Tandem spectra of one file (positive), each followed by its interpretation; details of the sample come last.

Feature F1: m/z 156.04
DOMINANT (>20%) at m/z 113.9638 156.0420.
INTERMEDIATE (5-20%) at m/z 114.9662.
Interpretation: Reads as inorganic or metal-containing ion. This scan alone may not settle the call. Observed at 5.6 min.

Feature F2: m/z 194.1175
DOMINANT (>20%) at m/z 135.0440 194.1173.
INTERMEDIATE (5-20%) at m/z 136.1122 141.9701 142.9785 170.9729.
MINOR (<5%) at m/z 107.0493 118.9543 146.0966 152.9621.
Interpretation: Fragments with one fitting formula: 146.0966 C10H12N+, 136.1122 C9H14N+. No confident formula. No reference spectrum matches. Observed at 5.6 min.

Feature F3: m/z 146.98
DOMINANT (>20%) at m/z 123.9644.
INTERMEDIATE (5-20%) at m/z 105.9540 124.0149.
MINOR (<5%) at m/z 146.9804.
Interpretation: Reads as inorganic or metal-containing ion. This scan alone may not settle the call. Observed at 5.6 min.

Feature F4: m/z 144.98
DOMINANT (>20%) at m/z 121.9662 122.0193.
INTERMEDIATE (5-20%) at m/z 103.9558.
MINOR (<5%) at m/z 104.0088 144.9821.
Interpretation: Reads as inorganic or metal-containing ion. This scan alone may not settle the call. Observed at 5.6 min.

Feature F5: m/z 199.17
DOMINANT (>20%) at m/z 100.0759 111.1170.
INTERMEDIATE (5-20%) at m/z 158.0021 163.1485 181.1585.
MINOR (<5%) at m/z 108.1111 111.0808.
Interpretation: Fragments with one fitting formula: 111.1170 C8H15+. No confident formula. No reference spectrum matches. Observed at 5.6 min.

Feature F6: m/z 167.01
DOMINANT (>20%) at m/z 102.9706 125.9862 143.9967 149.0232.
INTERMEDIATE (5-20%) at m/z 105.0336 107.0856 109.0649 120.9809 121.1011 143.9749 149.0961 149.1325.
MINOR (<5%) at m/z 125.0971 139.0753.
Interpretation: No confident formula. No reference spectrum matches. Observed at 5.7 min.

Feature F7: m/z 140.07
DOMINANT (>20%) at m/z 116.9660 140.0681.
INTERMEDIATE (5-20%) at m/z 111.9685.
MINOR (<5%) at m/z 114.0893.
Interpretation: Reads as inorganic or metal-containing ion. Observed at 5.7 min.

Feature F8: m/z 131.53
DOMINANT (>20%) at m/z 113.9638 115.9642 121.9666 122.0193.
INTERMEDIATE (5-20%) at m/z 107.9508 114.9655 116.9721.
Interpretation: Reads as inorganic or metal-containing ion. Observed at 5.7 min.

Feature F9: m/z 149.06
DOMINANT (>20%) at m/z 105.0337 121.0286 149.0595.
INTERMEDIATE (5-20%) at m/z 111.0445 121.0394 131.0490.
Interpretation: No confident formula. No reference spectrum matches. Observed at 5.7 min.

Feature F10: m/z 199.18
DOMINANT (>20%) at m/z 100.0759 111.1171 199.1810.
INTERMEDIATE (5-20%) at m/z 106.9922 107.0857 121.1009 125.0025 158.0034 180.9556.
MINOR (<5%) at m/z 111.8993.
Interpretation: Fragments with one fitting formula: 111.1171 C8H15+. No confident formula. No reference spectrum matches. Observed at 5.7 min.

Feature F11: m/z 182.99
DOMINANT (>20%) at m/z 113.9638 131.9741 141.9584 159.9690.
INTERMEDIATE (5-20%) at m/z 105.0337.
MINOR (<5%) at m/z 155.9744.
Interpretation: Reads as inorganic or metal-containing ion. Observed at 5.7 min.

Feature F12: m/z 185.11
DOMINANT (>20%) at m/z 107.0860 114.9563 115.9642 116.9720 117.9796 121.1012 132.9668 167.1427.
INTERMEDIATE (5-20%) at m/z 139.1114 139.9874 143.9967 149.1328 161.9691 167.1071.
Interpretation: Reads as inorganic or metal-containing ion. Observed at 5.7 min.

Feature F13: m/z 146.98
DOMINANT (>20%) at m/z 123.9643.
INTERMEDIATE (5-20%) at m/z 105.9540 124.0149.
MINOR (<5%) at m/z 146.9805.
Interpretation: Reads as inorganic or metal-containing ion. This scan alone may not settle the call. Observed at 5.7 min.

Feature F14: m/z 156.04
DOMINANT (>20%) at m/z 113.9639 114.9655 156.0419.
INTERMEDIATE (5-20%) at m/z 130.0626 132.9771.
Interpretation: Reads as inorganic or metal-containing ion. Observed at 5.8 min.

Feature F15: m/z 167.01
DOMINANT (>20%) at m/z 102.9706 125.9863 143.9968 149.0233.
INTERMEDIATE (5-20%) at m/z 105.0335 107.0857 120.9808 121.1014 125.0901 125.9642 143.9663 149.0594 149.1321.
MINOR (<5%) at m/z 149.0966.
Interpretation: Reads as calcium adduct ion (CaC3H8N2O2Na+). Observed at 5.8 min.

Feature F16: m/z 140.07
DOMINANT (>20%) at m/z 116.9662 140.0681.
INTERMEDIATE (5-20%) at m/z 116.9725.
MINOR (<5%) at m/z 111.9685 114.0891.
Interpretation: Reads as inorganic or metal-containing ion. Observed at 5.8 min.

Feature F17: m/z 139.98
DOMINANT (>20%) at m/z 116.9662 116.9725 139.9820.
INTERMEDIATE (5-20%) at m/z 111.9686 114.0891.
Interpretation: Reads as inorganic or metal-containing ion. Observed at 5.8 min.

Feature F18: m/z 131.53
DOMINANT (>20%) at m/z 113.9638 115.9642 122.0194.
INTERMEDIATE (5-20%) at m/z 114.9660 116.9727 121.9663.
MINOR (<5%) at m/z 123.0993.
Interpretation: Reads as inorganic or metal-containing ion. Observed at 5.8 min.

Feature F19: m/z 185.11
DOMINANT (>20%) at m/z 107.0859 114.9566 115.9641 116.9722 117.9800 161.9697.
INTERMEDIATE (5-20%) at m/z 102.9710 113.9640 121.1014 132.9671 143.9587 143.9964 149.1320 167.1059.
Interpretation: Reads as inorganic or metal-containing ion. This scan alone may not settle the call. Observed at 5.8 min.

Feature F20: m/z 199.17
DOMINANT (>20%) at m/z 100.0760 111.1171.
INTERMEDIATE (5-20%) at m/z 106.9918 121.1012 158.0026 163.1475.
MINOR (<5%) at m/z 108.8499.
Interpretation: Fragments with one fitting formula: 111.1171 C8H15+. No confident formula. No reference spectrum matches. Observed at 5.8 min.

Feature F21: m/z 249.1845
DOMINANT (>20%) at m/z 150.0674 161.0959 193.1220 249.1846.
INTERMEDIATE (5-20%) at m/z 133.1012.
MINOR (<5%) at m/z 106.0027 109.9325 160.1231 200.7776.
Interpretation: Fragments with one fitting formula: 133.1012 C10H13+. No confident formula. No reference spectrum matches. Observed at 5.8 min.

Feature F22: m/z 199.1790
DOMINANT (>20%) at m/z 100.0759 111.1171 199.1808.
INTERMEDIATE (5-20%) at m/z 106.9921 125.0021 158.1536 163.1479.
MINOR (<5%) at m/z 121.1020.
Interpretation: Fragments with one fitting formula: 111.1171 C8H15+. No confident formula. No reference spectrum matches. Observed at 5.8 min.

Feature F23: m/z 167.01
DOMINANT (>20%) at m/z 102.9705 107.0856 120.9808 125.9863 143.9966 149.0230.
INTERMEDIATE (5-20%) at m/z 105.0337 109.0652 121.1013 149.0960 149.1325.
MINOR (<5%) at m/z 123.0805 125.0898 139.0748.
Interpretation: Reads as calcium adduct ion (CaC3H8N2O2Na+). Observed at 5.9 min.

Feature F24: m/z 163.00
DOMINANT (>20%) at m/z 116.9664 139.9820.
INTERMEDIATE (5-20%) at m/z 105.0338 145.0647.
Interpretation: Reads as inorganic or metal-containing ion. Observed at 5.9 min.

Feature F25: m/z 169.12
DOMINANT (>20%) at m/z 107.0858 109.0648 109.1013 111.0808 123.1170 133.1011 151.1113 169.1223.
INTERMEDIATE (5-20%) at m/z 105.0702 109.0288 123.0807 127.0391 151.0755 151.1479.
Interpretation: No confident formula. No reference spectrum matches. Observed at 5.9 min.

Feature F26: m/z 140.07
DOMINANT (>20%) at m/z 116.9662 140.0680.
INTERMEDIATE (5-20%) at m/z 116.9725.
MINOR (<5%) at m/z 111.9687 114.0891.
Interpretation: Reads as inorganic or metal-containing ion. Observed at 5.9 min.

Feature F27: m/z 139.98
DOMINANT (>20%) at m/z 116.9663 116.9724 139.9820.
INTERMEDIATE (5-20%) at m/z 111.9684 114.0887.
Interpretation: Reads as inorganic or metal-containing ion. Observed at 5.9 min.

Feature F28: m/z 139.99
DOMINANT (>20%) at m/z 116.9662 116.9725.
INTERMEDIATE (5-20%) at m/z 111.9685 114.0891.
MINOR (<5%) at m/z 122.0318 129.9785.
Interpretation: Reads as inorganic or metal-containing ion. Observed at 5.9 min.

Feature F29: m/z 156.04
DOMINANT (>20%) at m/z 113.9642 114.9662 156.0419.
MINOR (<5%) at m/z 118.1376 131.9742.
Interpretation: Reads as inorganic or metal-containing ion. Observed at 5.9 min.

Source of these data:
Instrument: qExactive
Method: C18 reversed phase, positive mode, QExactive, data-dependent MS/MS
Run type: blank
Title: Fermentation Festival Samples GNPS
Tags: Fermentation
